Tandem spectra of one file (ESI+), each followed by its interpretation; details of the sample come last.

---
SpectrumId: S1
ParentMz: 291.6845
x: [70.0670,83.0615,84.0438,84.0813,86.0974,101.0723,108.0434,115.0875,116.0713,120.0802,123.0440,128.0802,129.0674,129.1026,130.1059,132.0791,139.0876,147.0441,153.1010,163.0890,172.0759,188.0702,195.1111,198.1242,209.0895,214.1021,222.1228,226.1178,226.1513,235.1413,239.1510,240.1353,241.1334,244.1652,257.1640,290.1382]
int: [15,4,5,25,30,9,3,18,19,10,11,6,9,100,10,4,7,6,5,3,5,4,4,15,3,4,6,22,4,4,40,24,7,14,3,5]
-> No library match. No formula scored well. Fragments with one fitting formula: 84.0813 C5H10N+. Possible markers: 84.0813 (lysine or pipecolate immonium). It comes off at 0.9 min.

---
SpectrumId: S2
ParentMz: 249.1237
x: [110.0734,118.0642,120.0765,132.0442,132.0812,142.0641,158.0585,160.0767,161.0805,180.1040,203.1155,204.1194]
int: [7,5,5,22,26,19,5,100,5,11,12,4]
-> C13H17N2O3+; most likely C13H16N2O3 as [M+H]+. No structure assigned. It comes off at 0.9 min.
Structure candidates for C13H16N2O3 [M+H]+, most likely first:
CC(NCCc1c[nH]c2ccc(O)cc12)C(=O)O, p=0.13
CC(O)C(=O)NCCc1c[nH]c2ccc(O)cc12 (in silico), p=0.07
something else, p=0.80
Assigned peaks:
m/z 132.0442 C8H6NO+
m/z 132.0812 C9H10N+
m/z 160.0767 C10H10NO+ loss of C3H7NO2

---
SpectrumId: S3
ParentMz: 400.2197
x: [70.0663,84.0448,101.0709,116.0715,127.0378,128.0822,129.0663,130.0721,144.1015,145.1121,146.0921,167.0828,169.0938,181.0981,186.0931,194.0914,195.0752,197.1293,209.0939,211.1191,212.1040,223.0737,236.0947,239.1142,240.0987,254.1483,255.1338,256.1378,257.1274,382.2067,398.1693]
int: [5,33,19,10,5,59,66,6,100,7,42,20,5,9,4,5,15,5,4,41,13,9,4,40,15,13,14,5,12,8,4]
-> Ion formula probably C17H30N5O6+. It comes off at 1.0 min.
Assigned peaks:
m/z 84.0448 C4H6NO+
m/z 101.0709 C4H9N2O+
m/z 116.0715 C5H10NO2+
m/z 128.0822 C5H10N3O+
m/z 129.0663 C5H9N2O2+
m/z 144.1015 C7H14NO2+
m/z 146.0921 C5H12N3O2+
m/z 167.0828 C8H11N2O2+
m/z 181.0981 C9H13N2O2+
m/z 197.1293 C10H17N2O2+
m/z 212.1040 C9H14N3O3+
m/z 239.1142 C10H15N4O3+
m/z 240.0987 C10H14N3O4+
m/z 255.1338 C12H19N2O4+
m/z 257.1274 C12H19NO5+•

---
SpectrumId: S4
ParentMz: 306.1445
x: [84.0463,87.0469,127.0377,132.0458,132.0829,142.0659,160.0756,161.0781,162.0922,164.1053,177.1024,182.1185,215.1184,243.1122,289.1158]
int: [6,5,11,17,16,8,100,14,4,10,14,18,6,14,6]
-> Tentatively NC(CCC(=O)NCCc1c[nH]c2ccc(O)cc12)C(=O)O (C15H19N3O4, [M+H]+). It comes off at 1.4 min.
Structure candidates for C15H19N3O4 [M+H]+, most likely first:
NC(CCC(=O)NCCc1c[nH]c2ccc(O)cc12)C(=O)O, p=0.53
NC(=O)CCC(NCCc1c[nH]c2ccc(O)cc12)C(=O)O, p=0.09
something else, p=0.38
Assigned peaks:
m/z 127.0377 C4H5N3O2+•
m/z 142.0659 C10H8N+
m/z 160.0756 C10H10NO+
m/z 162.0922 C10H12NO+
m/z 177.1024 C10H13N2O+
m/z 182.1185 C10H16NO2+
m/z 215.1184 C13H15N2O+ loss of C2H5NO3

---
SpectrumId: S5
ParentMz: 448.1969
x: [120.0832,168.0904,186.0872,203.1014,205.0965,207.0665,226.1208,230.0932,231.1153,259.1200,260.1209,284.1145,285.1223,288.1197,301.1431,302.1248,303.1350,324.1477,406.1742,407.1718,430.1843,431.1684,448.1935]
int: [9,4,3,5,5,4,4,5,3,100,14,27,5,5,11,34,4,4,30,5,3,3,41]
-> Tentatively NC1=NC2NCC(CNc3ccc(C(=O)NC(CCC(=O)O)C(=O)O)cc3)NC2C(=O)N1 (C19H25N7O6, [M+H]+). It comes off at 1.8 min.
Structure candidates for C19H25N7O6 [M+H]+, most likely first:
NC1=NC2NCC(CNc3ccc(C(=O)NC(CCC(=O)O)C(=O)O)cc3)NC2C(=O)N1, p=0.56
something else, p=0.44
Assigned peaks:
m/z 230.0932 C12H12N3O2+
m/z 259.1200 C13H15N4O2+
m/z 288.1197 C11H18N3O6+
m/z 302.1248 C14H16N5O3+
m/z 406.1742 C18H24N5O6+ loss of CH2N2
m/z 448.1935 C19H26N7O6+ precursor

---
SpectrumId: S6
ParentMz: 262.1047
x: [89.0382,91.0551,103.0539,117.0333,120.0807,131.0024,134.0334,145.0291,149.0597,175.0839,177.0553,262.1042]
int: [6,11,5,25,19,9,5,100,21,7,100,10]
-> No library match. No formula scored well. Fragments with one fitting formula: 120.0807 C8H10N+, 89.0382 C7H5+. Possible markers: 120.0807 (phenylalanine immonium). It comes off at 1.9 min.

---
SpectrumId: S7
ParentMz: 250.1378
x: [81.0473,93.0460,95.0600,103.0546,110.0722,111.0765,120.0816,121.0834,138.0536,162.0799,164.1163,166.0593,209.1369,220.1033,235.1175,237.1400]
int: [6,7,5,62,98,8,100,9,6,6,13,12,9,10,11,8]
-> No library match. Candidate ion formulas, none certain: C13H20N3S+ 0.53. If right, neutral C13H19N3S, [M+H]+. Assuming C13H20N3S+: main product ions: 120.0816 C8H10N+, 110.0722 C5H8N3+, 103.0546 C8H7+, 95.0600 C5H7N2+. It comes off at 2.5 min.

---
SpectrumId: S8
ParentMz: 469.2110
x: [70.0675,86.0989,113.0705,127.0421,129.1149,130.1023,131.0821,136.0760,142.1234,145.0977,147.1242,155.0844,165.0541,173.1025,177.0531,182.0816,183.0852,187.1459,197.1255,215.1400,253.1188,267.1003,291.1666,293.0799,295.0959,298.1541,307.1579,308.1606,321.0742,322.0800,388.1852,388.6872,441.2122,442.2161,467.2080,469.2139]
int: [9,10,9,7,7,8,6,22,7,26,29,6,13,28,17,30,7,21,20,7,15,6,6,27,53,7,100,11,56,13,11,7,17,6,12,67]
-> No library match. No formula scored well. Neutral losses: C6H10O5 to 307.1579. Fragments with one fitting formula: 147.1242 C5H15N4O+, 145.0977 C6H13N2O2+, 142.1234 C8H16NO+, 136.0760 C8H10NO+, 131.0821 C5H11N2O2+. Possible markers: 136.0760 (tyrosine immonium). It comes off at 2.8 min.

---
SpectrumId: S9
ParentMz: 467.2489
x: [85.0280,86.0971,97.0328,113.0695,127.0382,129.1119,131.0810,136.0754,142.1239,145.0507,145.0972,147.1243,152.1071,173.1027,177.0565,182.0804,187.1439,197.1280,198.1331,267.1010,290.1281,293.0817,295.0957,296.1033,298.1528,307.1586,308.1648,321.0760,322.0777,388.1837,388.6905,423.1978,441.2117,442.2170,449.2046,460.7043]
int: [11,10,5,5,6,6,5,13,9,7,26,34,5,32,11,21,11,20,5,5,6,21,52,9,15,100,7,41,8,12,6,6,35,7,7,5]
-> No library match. No formula scored well. Fragments with one fitting formula: 152.1071 C9H14NO+, 147.1243 C5H15N4O+, 145.0972 C6H13N2O2+, 86.0971 C5H12N+, 85.0280 C4H5O2+. It comes off at 2.8 min.

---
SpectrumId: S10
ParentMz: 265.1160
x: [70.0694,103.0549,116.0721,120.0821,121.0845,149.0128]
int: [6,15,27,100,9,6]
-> C11H18N2NaO4+; most likely C11H18N2O4 as [M+Na]+. No structure assigned. Class: Carboxylic acids and derivatives. Another ion of the same compound would help confirm this. It comes off at 2.9 min.
Assigned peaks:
m/z 103.0549 C8H7+
m/z 120.0821 C8H10N+

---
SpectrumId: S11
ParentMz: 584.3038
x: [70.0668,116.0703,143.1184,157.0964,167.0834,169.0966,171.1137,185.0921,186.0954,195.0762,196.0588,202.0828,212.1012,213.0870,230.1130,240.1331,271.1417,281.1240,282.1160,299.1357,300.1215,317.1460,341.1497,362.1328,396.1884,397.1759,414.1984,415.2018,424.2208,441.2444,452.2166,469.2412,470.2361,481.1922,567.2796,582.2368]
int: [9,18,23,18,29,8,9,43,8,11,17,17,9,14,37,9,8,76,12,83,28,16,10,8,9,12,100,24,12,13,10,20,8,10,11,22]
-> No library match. No formula scored well. Fragments with one fitting formula: 171.1137 C8H15N2O2+, 143.1184 C7H15N2O+, 116.0703 C5H10NO2+. It comes off at 3.0 min.

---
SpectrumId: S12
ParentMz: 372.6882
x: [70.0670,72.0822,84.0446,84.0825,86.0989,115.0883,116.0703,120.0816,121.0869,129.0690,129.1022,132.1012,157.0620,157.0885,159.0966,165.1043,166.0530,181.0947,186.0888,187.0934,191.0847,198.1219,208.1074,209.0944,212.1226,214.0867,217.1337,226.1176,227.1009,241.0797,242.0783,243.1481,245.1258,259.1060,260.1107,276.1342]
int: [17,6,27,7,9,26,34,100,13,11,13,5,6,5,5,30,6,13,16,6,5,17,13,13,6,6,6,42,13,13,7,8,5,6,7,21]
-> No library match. No formula scored well. Fragments with one fitting formula: 120.0816 C8H10N+, 116.0703 C5H10NO2+, 84.0446 C4H6NO+. Possible markers: 120.0816 (phenylalanine immonium), 84.0446 (glutamate or glutamine fragment). It comes off at 3.1 min.

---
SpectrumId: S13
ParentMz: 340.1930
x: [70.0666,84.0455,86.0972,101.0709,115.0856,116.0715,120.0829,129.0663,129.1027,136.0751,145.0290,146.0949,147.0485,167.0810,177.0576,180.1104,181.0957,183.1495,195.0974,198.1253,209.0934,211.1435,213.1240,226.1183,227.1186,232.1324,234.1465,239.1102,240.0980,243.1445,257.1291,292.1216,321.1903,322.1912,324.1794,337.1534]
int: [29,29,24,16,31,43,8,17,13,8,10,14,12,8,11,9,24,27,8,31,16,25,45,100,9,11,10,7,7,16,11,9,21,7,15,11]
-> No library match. No formula scored well. Fragments with one fitting formula: 129.1027 C6H13N2O+, 129.0663 C5H9N2O2+, 116.0715 C5H10NO2+, 101.0709 C4H9N2O+, 86.0972 C5H12N+. Possible markers: 86.0972 (leucine or isoleucine immonium). It comes off at 3.1 min.

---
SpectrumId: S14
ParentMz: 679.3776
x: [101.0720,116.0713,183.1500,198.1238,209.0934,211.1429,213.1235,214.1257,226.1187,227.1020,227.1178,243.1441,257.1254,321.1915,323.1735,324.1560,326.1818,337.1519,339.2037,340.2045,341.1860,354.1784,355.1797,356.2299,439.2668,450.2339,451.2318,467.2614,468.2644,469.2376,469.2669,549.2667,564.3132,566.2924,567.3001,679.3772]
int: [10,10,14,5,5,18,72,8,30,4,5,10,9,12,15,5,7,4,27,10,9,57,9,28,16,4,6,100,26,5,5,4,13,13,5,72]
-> Ion formula probably C31H51N8O9+. It comes off at 3.1 min.
Structure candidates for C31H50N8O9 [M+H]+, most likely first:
CCC(C)C(NC(=O)C1CCCN1)C(=O)NC(CCC(N)=O)C(=O)NC(CCC(N)=O)C(=O)N1CCCC1C(=O)N1CCCC1C(=O)O (in silico), p=0.13
something else, p=0.87
Assigned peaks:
m/z 101.0720 C4H9N2O+
m/z 116.0713 C5H10NO2+
m/z 183.1500 C10H19N2O+
m/z 198.1238 C9H16N3O2+
m/z 209.0934 C10H13N2O3+
m/z 213.1235 C10H17N2O3+
m/z 226.1187 C10H16N3O3+
m/z 227.1178 C14H15N2O+
m/z 243.1441 C8H17N7O2+•
m/z 257.1254 C10H17N4O4+
m/z 321.1915 C15H29O7+
m/z 324.1560 C15H22N3O5+
m/z 326.1818 C13H28NO8+
m/z 341.1860 C20H25N2O3+
m/z 354.1784 C15H24N5O5+
m/z 451.2318 C20H31N6O6+
m/z 467.2614 C21H35N6O6+
m/z 469.2376 C15H33N8O9+
m/z 549.2667 C25H37N6O8+
m/z 564.3132 C26H42N7O7+
m/z 679.3772 C31H51N8O9+ precursor

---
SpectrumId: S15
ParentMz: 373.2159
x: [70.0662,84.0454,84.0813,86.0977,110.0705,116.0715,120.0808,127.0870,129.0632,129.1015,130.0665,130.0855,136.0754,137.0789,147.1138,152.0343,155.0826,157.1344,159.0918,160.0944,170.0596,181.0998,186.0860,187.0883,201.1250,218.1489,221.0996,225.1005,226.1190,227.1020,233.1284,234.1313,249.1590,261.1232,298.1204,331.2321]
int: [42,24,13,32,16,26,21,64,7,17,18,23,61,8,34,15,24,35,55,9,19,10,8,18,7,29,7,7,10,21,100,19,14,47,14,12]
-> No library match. No formula scored well. Fragments with one fitting formula: 159.0918 C10H11N2+, 157.1344 C8H17N2O+, 127.0870 C6H11N2O+, 120.0808 C8H10N+, 116.0715 C5H10NO2+, 84.0813 C5H10N+. Possible markers: 159.0918 (tryptophan immonium), 120.0808 (phenylalanine immonium). It comes off at 3.1 min.

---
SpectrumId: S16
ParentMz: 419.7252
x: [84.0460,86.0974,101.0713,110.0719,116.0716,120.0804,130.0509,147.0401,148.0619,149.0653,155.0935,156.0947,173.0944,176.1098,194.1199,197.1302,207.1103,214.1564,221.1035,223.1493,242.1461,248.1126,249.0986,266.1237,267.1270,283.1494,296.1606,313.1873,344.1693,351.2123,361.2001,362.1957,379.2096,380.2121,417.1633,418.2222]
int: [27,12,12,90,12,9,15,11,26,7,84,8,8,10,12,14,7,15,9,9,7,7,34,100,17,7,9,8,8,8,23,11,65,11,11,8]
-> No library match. No formula scored well. Fragments with one fitting formula: 148.0619 C6H6N5+, 110.0719 C5H8N3+, 101.0713 C4H9N2O+. Possible markers: 110.0719 (histidine immonium). It comes off at 3.1 min.

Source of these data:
Source given for the study: food metagenome
Instrument: maXis
Method: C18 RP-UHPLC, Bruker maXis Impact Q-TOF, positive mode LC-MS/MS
Material: food and beverage
Extract: ethanol
Data set: Global Foodomics dataset 3500
Keywords: food
